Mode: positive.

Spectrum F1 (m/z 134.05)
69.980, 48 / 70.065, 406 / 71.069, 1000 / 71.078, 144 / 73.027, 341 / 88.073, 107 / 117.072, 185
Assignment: Likely inorganic or metal-containing ion. This scan alone may not settle the call. Elutes at 0.9 min.

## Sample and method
Organism or sample type: Mus musculus
Instrument: ABI Sciex 5600 TripleTOF
Study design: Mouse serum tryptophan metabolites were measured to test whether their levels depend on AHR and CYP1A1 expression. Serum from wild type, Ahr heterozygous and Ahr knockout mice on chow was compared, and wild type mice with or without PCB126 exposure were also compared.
Sample: material: serum; treatment: untreated control; genotype: wild type; chromatography: Reversed phase; ACQUITY UPLC BEH C18 (100 x 2.1mm,1.7um)
Study: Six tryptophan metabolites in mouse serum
